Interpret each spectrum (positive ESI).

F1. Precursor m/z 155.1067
155.107 999 C9H15O2+ precursor
140.047 80
137.096 231 C9H13O+ (loss of H2O)
137.060 354
131.974 409
129.055 61
127.075 189 C7H11O2+ (loss of C2H4)
119.049 143
114.091 106
113.964 794
113.060 170 C6H9O2+ (loss of C3H6)
111.080 130 C7H11O+ (loss of C2H4O)
111.044 412 C6H7O2+ (loss of C3H8)
109.101 271 C8H13+ (loss of CH2O2)
109.065 669 C7H9O+ (loss of C2H6O)
99.044 640 C5H7O2+ (loss of C4H8)
97.065 959 C6H9O+ (loss of C3H6O)
97.029 74 C5H5O2+ (loss of C4H10)
96.053 71
95.086 573 C7H11+ (loss of C2H4O2)
95.049 991 C6H7O+ (loss of C3H8O)
93.070 197 C7H9+ (loss of C2H6O2)
91.054 153 C7H7+ (loss of C2H8O2)
90.948 160
85.065 197 C5H9O+ (loss of C4H6O)
85.029 91 C4H5O2+ (loss of C5H10)
83.049 104 C5H7O+ (loss of C4H8O)
81.070 608 C6H9+ (loss of C3H6O2)
79.054 132 C6H7+ (loss of C3H8O2)
72.937 405
71.050 243 C4H7O+ (loss of C5H8O)
69.070 124 C5H9+ (loss of C4H6O2)
69.034 69 C4H5O+ (loss of C5H10O)
67.055 691 C5H7+ (loss of C4H8O2)
56.965 114
55.055 75 C4H7+ (loss of C5H8O2)
-> Ion C9H15O2+, likely [M+H]+ of C9H14O2; structure open. tR 1.1 min.

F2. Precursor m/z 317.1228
281.102 90 C14H17O6+ (loss of 2 H2O)
263.091 216 C14H15O5+ (loss of 3 H2O)
251.092 117 C13H15O5+ (loss of CH6O3)
235.096 79 C13H15O4+ (loss of CH6O4)
227.092 52 C11H15O5+ (loss of C3H6O3)
221.080 92 C12H13O4+ (loss of C2H8O4)
217.126 34
216.123 134
209.081 273 C11H13O4+ (loss of C3H8O4)
197.081 263 C10H13O4+ (loss of C4H8O4)
194.058 420 C10H10O4+•
192.078 31
185.081 158 C9H13O4+ (loss of C5H8O4)
182.058 99
178.062 40
175.097 175 C8H15O4+ (loss of C6H6O4)
170.057 50
167.070 159 C9H11O3+ (loss of C5H10O5)
159.102 31
159.066 41 C7H11O4+ (loss of C7H10O4)
153.054 29
141.091 187 C8H13O2+ (loss of C6H8O6)
137.060 33
131.070 33
123.117 90 C9H15+ (loss of C5H6O8)
102.092 306
99.045 38
97.065 54 C6H9O+
97.029 38
89.060 31
88.048 89
87.044 999 C4H7O2+
81.070 33
81.034 38
73.029 45 C3H5O2+
69.034 46 C4H5O+
-> Tentative composition C14H21O8+. tR 1.1 min.

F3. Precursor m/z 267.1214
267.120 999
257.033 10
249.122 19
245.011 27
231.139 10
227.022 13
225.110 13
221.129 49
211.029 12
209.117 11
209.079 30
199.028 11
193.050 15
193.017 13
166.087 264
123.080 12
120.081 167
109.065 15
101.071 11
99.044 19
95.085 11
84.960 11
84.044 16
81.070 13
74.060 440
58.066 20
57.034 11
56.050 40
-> By mass alone: 120.081 C8H10N+, 74.060 C3H8NO+, 56.050 C3H6N+. Often a marker: 120.081 (phenylalanine immonium); isomers are possible. No confident formula. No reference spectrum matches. tR 1.2 min.

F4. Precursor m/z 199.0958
199.095 394 C10H15O4+ precursor
181.086 717 C10H13O3+ (loss of H2O)
181.051 76
163.076 342 C10H11O2+ (loss of 2 H2O)
158.961 87
155.070 253 C8H11O3+ (loss of C2H4O)
153.091 462 C9H13O2+ (loss of CH2O2)
146.961 166
141.055 82 C7H9O3+ (loss of C3H6O)
140.047 762 C7H8O3+•
139.075 376 C8H11O2+ (loss of C2H4O2)
135.946 81
135.081 689 C9H11O+ (loss of CH2O2 + H2O)
128.951 272
125.096 81
125.002 108
123.080 125
123.044 259 C7H7O2+ (loss of C3H8O2)
121.065 245 C8H9O+ (loss of C2H6O3)
111.080 251 C7H11O+ (loss of C3H4O3)
109.101 78 C8H13+ (loss of C2H2O4)
109.065 176 C7H9O+ (loss of C3H6O3)
107.086 205 C8H11+ (loss of C2H4O4)
107.049 209 C7H7O+ (loss of C3H8O3)
100.076 90
99.081 77 C6H11O+ (loss of C4H4O3)
99.044 236 C5H7O2+ (loss of C5H8O2)
97.065 154 C6H9O+ (loss of C4H6O3)
95.085 95 C7H11+ (loss of C3H4O4)
95.049 999 C6H7O+ (loss of C4H8O3)
93.070 402 C7H9+ (loss of C3H6O4)
83.049 85 C5H7O+ (loss of C5H8O3)
81.070 107 C6H9+ (loss of C4H6O4)
79.054 86 C6H7+ (loss of C4H8O4)
74.097 371
71.050 102 C4H7O+ (loss of C6H8O3)
-> Composition C10H15O4+; not identified further. A better scan would help confirm this. tR 1.1 min.

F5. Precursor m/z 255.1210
255.120 999 C11H20NaO5+ precursor
250.939 69
239.149 50
237.110 129 C11H18NaO4+ (loss of H2O)
232.930 74
223.095 65 C10H16NaO4+ (loss of CH4O)
215.060 42
213.923 40
213.042 20
209.138 80
205.039 21
204.933 20
191.070 21
165.090 20 C8H14NaO2+ (loss of C3H6O3)
151.096 40 C6H15O4+ (loss of C5H5NaO)
151.039 42
135.117 34 C10H15+ (loss of CH5NaO5)
133.086 100
121.101 43
121.065 22 C8H9O+ (loss of C3H11NaO4)
111.081 41 C7H11O+ (loss of C4H9NaO4)
109.065 38 C7H9O+ (loss of C4H11NaO4)
99.044 57 C5H7O2+ (loss of C6H13NaO3)
97.101 40 C7H13+ (loss of C4H7NaO5)
95.086 49 C7H11+ (loss of C4H9NaO5)
95.049 54 C6H7O+ (loss of C5H13NaO4)
93.070 36 C7H9+ (loss of C4H11NaO5)
89.060 187 C4H9O2+ (loss of C7H11NaO3)
87.044 86 C4H7O2+ (loss of C7H13NaO3)
84.960 68
83.086 43 C6H11+ (loss of C5H9NaO5)
81.070 43 C6H9+ (loss of C5H11NaO5)
71.086 21 C5H11+ (loss of C6H9NaO5)
69.070 42 C5H9+ (loss of C6H11NaO5)
57.070 45 C4H9+ (loss of C7H11NaO5)
56.965 19
-> Ion C11H20NaO5+, likely [M+Na]+ of C11H20O5; structure open. tR 1.1 min.

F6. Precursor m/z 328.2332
328.234 36 C14H34NO7+ precursor
309.167 26
287.049 20
284.180 32
283.175 905 C12H27O7+ (loss of C2H7N)
241.076 23
199.094 20
195.123 25
177.112 228 C8H17O4+ (loss of C6H17NO3)
133.086 723
107.070 22
103.039 33
97.065 21
89.060 999 C4H9O2+
-> [M+NH4]+ of C14H30O7; best candidate, uncertain: CCOCCOCCOCCOCCOCCOCCO. Class: Organooxygen compounds. tR 1.2 min.
Chance of each structure for C14H30O7 [M+NH4]+: 0.63 CCOCCOCCOCCOCCOCCOCCO; 0.37 other

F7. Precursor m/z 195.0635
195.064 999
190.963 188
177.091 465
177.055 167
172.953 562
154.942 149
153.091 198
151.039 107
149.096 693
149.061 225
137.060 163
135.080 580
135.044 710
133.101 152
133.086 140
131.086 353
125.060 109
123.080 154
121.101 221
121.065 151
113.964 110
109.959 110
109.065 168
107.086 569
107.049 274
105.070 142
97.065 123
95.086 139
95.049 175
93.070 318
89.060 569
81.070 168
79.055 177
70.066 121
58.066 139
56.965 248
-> By mass alone: 107.086 C8H11+, 105.070 C8H9+, 97.065 C6H9O+, 95.086 C7H11+, 93.070 C7H9+, 89.060 C4H9O2+, 81.070 C6H9+, 79.055 C6H7+, 58.066 C3H8N+. Often a marker: 89.060 (polyethylene glycol unit); isomers are possible. No confident formula. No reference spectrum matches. tR 1.1 min.

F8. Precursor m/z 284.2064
267.156 45
267.120 25
261.064 31
257.069 30
253.085 57
243.054 78
239.149 294 C10H23O6+ (loss of C2H7N)
239.059 21
233.069 43
225.110 25
225.091 28
215.059 132
197.049 43
195.122 27
177.112 100
151.097 26
134.090 44
133.086 473
123.081 23
107.070 25
99.044 34
95.086 24
90.063 56
89.060 999 C4H9O2+ (loss of C8H21NO4)
87.044 22
-> Ion C12H30NO6+, likely [M+NH4]+ of C12H26O6; structure open. Class: Organooxygen compounds. tR 1.1 min.
Chance of each structure for C12H26O6 [M+NH4]+: 0.30 3,6,9,12,15-Pentaoxaheptadecan-1-ol, CCOCCOCCOCCOCCOCCO; 0.70 other

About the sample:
Organism or sample type: Homo sapiens
MS platform: Q Exactive
Study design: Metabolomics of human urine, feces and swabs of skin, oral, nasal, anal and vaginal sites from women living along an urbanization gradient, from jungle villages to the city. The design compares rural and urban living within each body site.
Run details: clinical group: healthy; method: C18 positive ESI, Q Exactive; material: oral cavity; extract: ethanol-water (9:1)
Study: Amerindians UrbanizationGradient
Accession: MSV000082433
